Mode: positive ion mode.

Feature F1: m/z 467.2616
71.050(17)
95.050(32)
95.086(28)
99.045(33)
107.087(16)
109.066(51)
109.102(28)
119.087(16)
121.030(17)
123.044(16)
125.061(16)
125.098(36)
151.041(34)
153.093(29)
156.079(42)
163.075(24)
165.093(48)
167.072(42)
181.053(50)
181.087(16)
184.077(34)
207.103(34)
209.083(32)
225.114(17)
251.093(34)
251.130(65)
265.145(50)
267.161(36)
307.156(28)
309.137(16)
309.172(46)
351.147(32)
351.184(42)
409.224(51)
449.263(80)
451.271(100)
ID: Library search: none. Formula: undetermined. Low-mass fragments fit 125.061 C7H9O2+, 109.102 C8H13+, 107.087 C8H11+, 99.045 C5H7O2+, 95.086 C7H11+, 95.050 C6H7O+. Elutes at 2.8 min.

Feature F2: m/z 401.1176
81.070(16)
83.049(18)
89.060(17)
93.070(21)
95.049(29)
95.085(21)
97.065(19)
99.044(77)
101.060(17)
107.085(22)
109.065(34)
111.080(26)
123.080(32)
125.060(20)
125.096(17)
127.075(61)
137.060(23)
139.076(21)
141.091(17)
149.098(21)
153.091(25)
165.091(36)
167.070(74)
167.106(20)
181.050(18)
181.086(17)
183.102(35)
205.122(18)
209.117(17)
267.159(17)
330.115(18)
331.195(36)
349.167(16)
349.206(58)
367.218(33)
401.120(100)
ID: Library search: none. Candidate ion formulas, none certain: C25H18FO4+, score 0.19. Low-mass fragments fit 107.085 C8H11+, 95.085 C7H11+, 93.070 C7H9+, 89.060 C4H9O2+, 81.070 C6H9+. Elutes at 2.8 min.

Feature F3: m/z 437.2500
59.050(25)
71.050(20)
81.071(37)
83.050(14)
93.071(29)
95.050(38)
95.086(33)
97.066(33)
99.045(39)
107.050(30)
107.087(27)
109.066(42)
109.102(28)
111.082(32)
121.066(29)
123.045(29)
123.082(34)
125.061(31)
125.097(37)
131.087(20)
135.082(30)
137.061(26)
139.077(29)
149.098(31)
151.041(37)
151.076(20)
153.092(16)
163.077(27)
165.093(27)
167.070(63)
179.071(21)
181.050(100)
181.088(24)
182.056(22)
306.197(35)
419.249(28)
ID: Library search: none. Formula: undetermined. Low-mass fragments fit 125.061 C7H9O2+, 111.082 C7H11O+, 109.102 C8H13+, 109.066 C7H9O+, 107.087 C8H11+, 107.050 C7H7O+, 99.045 C5H7O2+, 97.066 C6H9O+, 95.086 C7H11+, 95.050 C6H7O+, 93.071 C7H9+, 81.071 C6H9+, 59.050 C3H7O+. Elutes at 2.8 min.

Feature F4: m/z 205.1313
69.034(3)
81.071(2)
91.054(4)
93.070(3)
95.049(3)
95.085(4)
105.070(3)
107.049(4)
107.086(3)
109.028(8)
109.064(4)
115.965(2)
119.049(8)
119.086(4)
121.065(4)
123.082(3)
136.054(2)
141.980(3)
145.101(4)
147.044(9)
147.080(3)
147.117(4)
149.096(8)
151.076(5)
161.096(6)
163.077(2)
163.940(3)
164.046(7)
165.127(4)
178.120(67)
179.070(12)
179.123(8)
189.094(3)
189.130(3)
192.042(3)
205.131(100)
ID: Tentative composition C10H18N2NaO+. Estimated probability 0.85. Elutes at 2.8 min.
Peaks: 69.034 = C4H5O+ | 91.054 = C7H7+ | 93.070 = C7H9+ | 95.049 = C6H7O+ | 95.085 = C7H11+ | 105.070 = C8H9+ | 107.049 = C7H7O+ loss of C3H11N2Na | 107.086 = C8H11+ loss of C2H7N2NaO | 109.064 = C7H9O+ loss of C3H9N2Na | 119.086 = C9H11+ loss of CH7N2NaO | 121.065 = C8H9O+ loss of C2H9N2Na | 178.120 = C9H17NNaO+ loss of HCN | 205.131 = C10H18N2NaO+ (precursor)

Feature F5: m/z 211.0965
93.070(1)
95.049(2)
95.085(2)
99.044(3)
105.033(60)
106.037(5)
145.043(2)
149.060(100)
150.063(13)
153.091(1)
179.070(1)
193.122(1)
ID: Likely 2-(2-Hydroxyethoxy)ethyl benzoate, O=C(OCCOCCO)c1ccccc1 (C11H14O4, [M+H]+). Likely class: Benzene and substituted derivatives. Estimated probability 0.76. Elutes at 2.8 min.
Ranked candidates for C11H14O4 [M+H]+: 2-(2-Hydroxyethoxy)ethyl benzoate, O=C(OCCOCCO)c1ccccc1 (76%) | not listed (24%)
Peaks: 105.033 = C7H5O+ benzoyl | 149.060 = C9H9O2+ (*CCOC(=O)c1ccccc1)

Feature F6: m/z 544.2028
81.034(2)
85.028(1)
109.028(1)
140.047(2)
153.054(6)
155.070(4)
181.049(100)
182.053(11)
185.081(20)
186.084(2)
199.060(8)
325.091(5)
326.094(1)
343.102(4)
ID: Tentatively COc1cc(C(=O)OCC2OC(Oc3cc(OC)c(OC)c(OC)c3)C(O)C(O)C2O)cc(OC)c1O or a related isomer (C24H30O13, [M+NH4]+). Likely class: Tannins. Estimated probability 0.53. Elutes at 2.8 min.
Ranked candidates for C24H30O13 [M+NH4]+: COc1cc(C(=O)OCC2OC(Oc3cc(OC)c(OC)c(OC)c3)C(O)C(O)C2O)cc(OC)c1O (38%) | not listed (62%)
Peaks: 153.054 = C8H9O3+ | 155.070 = C8H11O3+ | 181.049 = C9H9O4+ | 185.081 = C9H13O4+ | 199.060 = C9H11O5+ | 325.091 = C15H17O8+

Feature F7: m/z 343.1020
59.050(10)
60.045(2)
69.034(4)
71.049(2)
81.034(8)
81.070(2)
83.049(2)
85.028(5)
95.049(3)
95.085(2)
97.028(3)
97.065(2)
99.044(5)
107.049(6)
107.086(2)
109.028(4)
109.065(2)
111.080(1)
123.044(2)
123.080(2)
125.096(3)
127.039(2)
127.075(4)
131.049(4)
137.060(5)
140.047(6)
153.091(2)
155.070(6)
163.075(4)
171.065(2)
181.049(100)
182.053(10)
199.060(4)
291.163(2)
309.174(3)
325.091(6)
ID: Tentatively COc1cc(C(=O)OCC2OC(O)C(O)C(O)C2O)cc(OC)c1O or a related isomer (C15H20O10, [M+H-H2O]+). Estimated probability 0.50. Elutes at 2.8 min.
Ranked candidates for C15H20O10 [M+H-H2O]+: COc1cc(C(=O)OCC2OC(O)C(O)C(O)C2O)cc(OC)c1O (50%) | Benzoic acid + 1O, 2MeO, O-Hex, COc1cc(C(=O)OC2OC(CO)C(O)C(O)C2O)cc(OC)c1O (4%) | not listed (46%)
Peaks: 59.050 = C3H7O+ | 81.034 = C5H5O+ | 85.028 = C4H5O2+ | 99.044 = C5H7O2+ | 107.049 = C7H7O+ | 109.028 = C6H5O2+ | 131.049 = C9H7O+ | 137.060 = C8H9O2+ | 155.070 = C8H11O3+ | 163.075 = C10H11O2+ | 181.049 = C9H9O4+ | 325.091 = C15H17O8+ loss of H2O

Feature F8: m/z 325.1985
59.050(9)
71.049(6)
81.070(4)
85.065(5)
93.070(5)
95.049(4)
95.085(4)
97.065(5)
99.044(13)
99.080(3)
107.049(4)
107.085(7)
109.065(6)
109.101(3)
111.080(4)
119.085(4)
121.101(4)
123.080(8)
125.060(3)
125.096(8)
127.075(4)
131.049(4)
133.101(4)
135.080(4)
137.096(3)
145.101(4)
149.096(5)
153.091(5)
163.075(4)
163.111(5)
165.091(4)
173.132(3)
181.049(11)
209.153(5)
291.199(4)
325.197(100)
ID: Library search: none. Candidate ion formulas, none certain: C18H29O5+, score 0.23. Low-mass fragments fit 145.101 C11H13+, 133.101 C10H13+, 119.085 C9H11+, 109.101 C8H13+, 107.085 C8H11+, 95.085 C7H11+, 93.070 C7H9+, 81.070 C6H9+, 59.050 C3H7O+. Elutes at 2.9 min.

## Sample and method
Sample origin: Homo sapiens
MS platform: Q Exactive
Preparation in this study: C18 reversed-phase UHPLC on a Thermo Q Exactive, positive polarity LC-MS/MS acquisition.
Method: C18 RP-UHPLC, positive mode, Q Exactive
Material: feces
Title: ONR HumanStudy
Accession: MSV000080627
